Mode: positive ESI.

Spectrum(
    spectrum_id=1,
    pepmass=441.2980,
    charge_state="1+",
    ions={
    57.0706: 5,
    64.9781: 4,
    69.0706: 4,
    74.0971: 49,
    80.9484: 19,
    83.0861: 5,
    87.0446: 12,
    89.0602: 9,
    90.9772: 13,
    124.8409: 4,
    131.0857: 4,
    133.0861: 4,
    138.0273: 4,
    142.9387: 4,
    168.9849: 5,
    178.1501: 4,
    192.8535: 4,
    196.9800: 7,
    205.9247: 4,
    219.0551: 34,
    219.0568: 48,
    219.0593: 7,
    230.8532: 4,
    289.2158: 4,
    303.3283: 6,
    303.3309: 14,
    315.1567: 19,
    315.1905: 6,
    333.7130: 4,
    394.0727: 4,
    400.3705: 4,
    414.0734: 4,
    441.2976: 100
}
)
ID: Best ion formula, uncertain: C26H42NaO4+. A better scan would help confirm this. Some main peaks are unassigned, so the spectrum may be mixed. Observed at 1948 s.

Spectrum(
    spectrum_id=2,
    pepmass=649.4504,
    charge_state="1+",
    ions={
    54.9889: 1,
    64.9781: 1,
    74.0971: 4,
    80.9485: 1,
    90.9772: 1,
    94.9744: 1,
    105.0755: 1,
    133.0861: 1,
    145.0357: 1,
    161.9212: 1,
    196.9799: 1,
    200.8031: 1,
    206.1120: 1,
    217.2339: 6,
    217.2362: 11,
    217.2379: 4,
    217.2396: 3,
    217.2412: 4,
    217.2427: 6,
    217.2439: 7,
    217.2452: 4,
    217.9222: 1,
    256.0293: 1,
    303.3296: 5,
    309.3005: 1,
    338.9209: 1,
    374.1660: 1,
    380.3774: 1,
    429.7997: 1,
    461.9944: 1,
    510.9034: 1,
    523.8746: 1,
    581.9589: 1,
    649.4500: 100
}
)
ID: Best ion formula, uncertain: C32H66NaO11+. Another ion of the same compound would help confirm this. Observed at 1950 s.

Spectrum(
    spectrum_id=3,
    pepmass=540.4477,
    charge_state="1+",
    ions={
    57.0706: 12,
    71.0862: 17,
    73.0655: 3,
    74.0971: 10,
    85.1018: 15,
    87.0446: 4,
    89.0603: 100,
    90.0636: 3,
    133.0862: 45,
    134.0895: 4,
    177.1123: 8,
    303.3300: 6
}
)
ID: Tentatively CCCCCCCCCCCCCCOCCOCCOCCOCCOCCOCCOCCO or a related isomer (C28H58O8, [M+NH4]+). Class: Organooxygen compounds. Observed at 1951 s.
Chance of each structure for C28H58O8 [M+NH4]+: CCCCCCCCCCCCCCOCCOCCOCCOCCOCCOCCOCCO 36%; other 64%
Annotated peaks: 57.0706: C4H9+; 71.0862: C5H11+; 85.1018: C6H13+

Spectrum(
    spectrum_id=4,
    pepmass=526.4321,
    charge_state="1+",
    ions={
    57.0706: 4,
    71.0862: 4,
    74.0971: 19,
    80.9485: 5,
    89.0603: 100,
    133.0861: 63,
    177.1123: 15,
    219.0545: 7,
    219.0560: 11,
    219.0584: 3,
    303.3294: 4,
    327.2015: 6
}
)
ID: Best ion formula, uncertain: C27H60NO8+. Observed at 1951 s.
Chance of each structure for C27H56O8 [M+NH4]+: CCCCCCCCCCCCCOCCOCCOCCOCCOCCOCCOCCO 13%; CC(C)CCCCCCCCCCOCCOCCOCCOCCOCCOCCOCCO 3%; CCCCCCCCCCCC(C)OCCOCCOCCOCCOCCOCCOCCO (in silico) 3%; other 81%
Annotated peaks: 57.0706: C4H9+; 327.2015: C14H31O8+

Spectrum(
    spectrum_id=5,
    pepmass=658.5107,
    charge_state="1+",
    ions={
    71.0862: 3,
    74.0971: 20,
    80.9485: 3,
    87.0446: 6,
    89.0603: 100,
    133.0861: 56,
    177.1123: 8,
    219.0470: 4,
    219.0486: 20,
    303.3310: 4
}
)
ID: Likely formula C33H68O11 ([M+NH4]+, ion C33H72NO11+). Class: Organooxygen compounds. Observed at 1953 s.
Chance of each structure for C33H68O11 [M+NH4]+: C13-Alcohol-10-ethoxylate, CCCCCCCCCCCCCOCCOCCOCCOCCOCCOCCOCCOCCOCCOCCO 22%; CCCCCCCCCCCC(C)OCCOCCOCCOCCOCCOCCOCCOCCOCCOCCO 20%; CC(C)CCCCCCCCCCOCCOCCOCCOCCOCCOCCOCCOCCOCCOCCO 5%; other 53%
Annotated peaks: 87.0446: C4H7O2+; 89.0603: C4H9O2+; 133.0861: C6H13O3+; 177.1123: C8H17O4+

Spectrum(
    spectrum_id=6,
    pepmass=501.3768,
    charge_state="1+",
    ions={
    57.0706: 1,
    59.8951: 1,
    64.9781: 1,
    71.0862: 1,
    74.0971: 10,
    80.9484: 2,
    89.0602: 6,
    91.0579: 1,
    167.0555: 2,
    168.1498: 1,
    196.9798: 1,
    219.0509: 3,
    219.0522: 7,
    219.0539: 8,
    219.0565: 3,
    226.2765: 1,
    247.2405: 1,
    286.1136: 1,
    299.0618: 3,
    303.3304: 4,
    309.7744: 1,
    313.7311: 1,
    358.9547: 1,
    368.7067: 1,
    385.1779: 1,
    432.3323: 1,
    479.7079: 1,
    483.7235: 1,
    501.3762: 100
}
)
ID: Best ion formula, uncertain: C26H54NaO7+. Another ion of the same compound would help confirm this. Observed at 1957 s.

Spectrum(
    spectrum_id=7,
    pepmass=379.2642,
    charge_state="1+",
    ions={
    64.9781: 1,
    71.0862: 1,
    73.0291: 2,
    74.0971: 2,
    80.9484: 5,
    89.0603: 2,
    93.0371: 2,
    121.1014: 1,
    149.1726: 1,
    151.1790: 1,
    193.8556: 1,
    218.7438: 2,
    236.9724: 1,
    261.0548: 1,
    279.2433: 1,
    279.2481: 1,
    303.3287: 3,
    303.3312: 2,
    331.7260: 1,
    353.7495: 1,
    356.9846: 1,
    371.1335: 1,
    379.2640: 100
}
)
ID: Fragments with one fitting formula: 121.1014 C9H13+, 89.0603 C4H9O2+, 74.0971 C4H12N+, 73.0291 C3H5O2+, 71.0862 C5H11+. Often a marker: 89.0603 (polyethylene glycol unit); isomers are possible. Observed at 1960 s.

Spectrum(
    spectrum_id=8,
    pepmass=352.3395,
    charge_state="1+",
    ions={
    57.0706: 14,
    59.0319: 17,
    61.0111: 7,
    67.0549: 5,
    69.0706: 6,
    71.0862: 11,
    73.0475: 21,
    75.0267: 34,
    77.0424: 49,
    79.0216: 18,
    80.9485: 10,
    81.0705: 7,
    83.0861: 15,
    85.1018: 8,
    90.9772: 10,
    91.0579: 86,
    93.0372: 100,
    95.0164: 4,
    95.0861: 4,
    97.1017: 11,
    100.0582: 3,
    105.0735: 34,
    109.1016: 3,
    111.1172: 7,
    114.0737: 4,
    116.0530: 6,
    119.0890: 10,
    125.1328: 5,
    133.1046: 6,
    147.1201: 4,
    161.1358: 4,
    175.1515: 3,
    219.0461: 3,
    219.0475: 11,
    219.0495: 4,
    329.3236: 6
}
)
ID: Fragments with one fitting formula: 111.1172 C8H15+, 97.1017 C7H13+, 85.1018 C6H13+, 83.0861 C6H11+, 81.0705 C6H9+, 71.0862 C5H11+, 69.0706 C5H9+, 57.0706 C4H9+. Observed at 1962 s.

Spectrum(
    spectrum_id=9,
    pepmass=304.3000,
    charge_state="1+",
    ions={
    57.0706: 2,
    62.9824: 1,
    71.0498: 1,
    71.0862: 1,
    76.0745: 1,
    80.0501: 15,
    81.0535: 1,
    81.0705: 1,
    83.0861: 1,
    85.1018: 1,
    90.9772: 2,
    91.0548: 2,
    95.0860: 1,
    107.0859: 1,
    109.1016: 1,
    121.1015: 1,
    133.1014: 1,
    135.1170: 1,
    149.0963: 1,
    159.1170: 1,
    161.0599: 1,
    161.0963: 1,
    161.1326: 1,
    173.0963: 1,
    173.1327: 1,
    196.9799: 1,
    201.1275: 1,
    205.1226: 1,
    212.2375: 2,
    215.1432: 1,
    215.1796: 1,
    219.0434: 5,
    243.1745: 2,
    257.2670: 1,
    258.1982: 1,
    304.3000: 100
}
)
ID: Tentatively Cetylpyridinium, CCCCCCCCCCCCCCCC[n+]1ccccc1 or a related isomer (C21H38N, [M]+). Observed at 1965 s.
Chance of each structure for C21H38N [M]+: Cetylpyridinium, CCCCCCCCCCCCCCCC[n+]1ccccc1 35%; other 65%
Annotated peaks: 57.0706: C4H9+; 71.0862: C5H11+; 80.0501: C5H6N+; 81.0705: C6H9+; 83.0861: C6H11+; 85.1018: C6H13+; 91.0548: C7H7+; 95.0860: C7H11+; 107.0859: C8H11+; 109.1016: C8H13+; 121.1015: C9H13+; 133.1014: C10H13+; 135.1170: C10H15+; 159.1170: C12H15+; 161.1326: C12H17+; 212.2375: C14H30N+ (C7H8 lost); 304.3000: precursor

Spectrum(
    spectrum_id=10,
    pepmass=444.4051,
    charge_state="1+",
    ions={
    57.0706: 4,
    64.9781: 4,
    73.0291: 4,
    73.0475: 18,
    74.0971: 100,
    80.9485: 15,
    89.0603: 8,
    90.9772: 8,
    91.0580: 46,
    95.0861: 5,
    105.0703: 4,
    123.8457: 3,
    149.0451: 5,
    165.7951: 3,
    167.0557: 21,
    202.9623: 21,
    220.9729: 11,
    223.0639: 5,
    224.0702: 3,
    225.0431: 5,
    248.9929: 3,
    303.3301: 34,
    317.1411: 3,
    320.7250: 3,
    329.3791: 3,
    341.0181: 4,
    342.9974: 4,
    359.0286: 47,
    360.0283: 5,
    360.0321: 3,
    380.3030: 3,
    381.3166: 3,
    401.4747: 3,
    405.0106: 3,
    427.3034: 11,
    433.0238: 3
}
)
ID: Fragments with one fitting formula: 95.0861 C7H11+, 89.0603 C4H9O2+, 74.0971 C4H12N+. Observed at 1970 s.

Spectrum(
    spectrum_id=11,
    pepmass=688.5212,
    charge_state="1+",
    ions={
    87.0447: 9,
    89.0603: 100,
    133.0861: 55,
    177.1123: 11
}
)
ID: Likely formula C34H70O12 ([M+NH4]+, ion C34H74NO12+). Observed at 1975 s.
Chance of each structure for C34H70O12 [M+NH4]+: CCCCCCCCCCCCOCCOCCOCCOCCOCCOCCOCCOCCOCCOCCOCCO 36%; CCCCCCCCCCC(C)OCCOCCOCCOCCOCCOCCOCCOCCOCCOCCOCCO (in silico) 4%; other 60%
Annotated peaks: 87.0447: C4H7O2+; 89.0603: C4H9O2+; 133.0861: C6H13O3+; 177.1123: C8H17O4+

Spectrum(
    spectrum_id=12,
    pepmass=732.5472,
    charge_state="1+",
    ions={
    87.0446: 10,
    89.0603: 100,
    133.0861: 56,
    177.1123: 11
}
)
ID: Tentatively CCCCCCCCCCCCOCCOCCOCCOCCOCCOCCOCCOCCOCCOCCOCCOCCO or a related isomer (C36H74O13, [M+NH4]+). Observed at 1976 s.
Chance of each structure for C36H74O13 [M+NH4]+: CCCCCCCCCCCCOCCOCCOCCOCCOCCOCCOCCOCCOCCOCCOCCOCCO 52%; other 48%
Annotated peaks: 87.0446: C4H7O2+; 89.0603: C4H9O2+; 133.0861: C6H13O3+; 177.1123: C8H17O4+

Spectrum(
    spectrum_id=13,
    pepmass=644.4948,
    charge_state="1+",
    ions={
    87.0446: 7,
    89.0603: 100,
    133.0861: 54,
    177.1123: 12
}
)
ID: Likely formula C32H66O11 ([M+NH4]+, ion C32H70NO11+). Class: Organooxygen compounds. Observed at 1977 s.
Chance of each structure for C32H66O11 [M+NH4]+: CCCCCCCCCCCCOCCOCCOCCOCCOCCOCCOCCOCCOCCOCCO 37%; CC(C)CC(C)CC(CC(C)C)OCCOCCOCCOCCOCCOCCOCCOCCOCCOCCO 6%; CCCCCCCCCCC(C)OCCOCCOCCOCCOCCOCCOCCOCCOCCOCCO (in silico) 4%; other 53%
Annotated peaks: 87.0446: C4H7O2+; 89.0603: C4H9O2+; 133.0861: C6H13O3+; 177.1123: C8H17O4+

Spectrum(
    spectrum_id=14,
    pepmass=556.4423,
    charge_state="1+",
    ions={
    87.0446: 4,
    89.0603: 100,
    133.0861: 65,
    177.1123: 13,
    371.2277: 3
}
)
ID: Tentatively Octaethylene glycol monododecyl ether, CCCCCCCCCCCCOCCOCCOCCOCCOCCOCCOCCOCCO or a related isomer (C28H58O9, [M+NH4]+). Observed at 1984 s.
Chance of each structure for C28H58O9 [M+NH4]+: Octaethylene glycol monododecyl ether, CCCCCCCCCCCCOCCOCCOCCOCCOCCOCCOCCOCCO 43%; other 57%
Annotated peaks: 87.0446: C4H7O2+; 89.0603: C4H9O2+; 133.0861: C6H13O3+; 177.1123: C8H17O4+

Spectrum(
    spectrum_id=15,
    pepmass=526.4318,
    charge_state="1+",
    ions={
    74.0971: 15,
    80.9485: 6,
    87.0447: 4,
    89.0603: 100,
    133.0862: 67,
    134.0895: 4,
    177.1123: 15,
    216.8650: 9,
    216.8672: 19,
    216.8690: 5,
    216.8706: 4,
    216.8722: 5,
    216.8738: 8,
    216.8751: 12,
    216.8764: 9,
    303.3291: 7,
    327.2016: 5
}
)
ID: Best ion formula, uncertain: C27H60NO8+. Observed at 1985 s.
Chance of each structure for C27H56O8 [M+NH4]+: CCCCCCCCCCCCCOCCOCCOCCOCCOCCOCCOCCO 12%; CC(C)CCCCCCCCCCOCCOCCOCCOCCOCCOCCOCCO 3%; CCCCCCCCCCCC(C)OCCOCCOCCOCCOCCOCCOCCO (in silico) 3%; other 82%
Annotated peaks: 87.0447: C4H7O2+; 327.2016: C14H31O8+

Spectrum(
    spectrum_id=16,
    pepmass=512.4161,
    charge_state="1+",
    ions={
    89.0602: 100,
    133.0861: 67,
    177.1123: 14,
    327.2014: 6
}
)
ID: Tentatively Dodecylheptaglycol, CCCCCCCCCCCCOCCOCCOCCOCCOCCOCCOCCO or a related isomer (C26H54O8, [M+NH4]+). Observed at 1990 s.
Chance of each structure for C26H54O8 [M+NH4]+: Dodecylheptaglycol, CCCCCCCCCCCCOCCOCCOCCOCCOCCOCCOCCO 56%; other 44%
Annotated peaks: 89.0602: C4H9O2+; 133.0861: C6H13O3+; 177.1123: C8H17O4+; 327.2014: C14H31O8+

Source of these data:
Organism or sample type: Vipera
Instrument: Q Exactive HF
Preparation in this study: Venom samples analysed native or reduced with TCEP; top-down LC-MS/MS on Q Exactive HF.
Material: venom
Treatment: native (not reduced)
Dataset: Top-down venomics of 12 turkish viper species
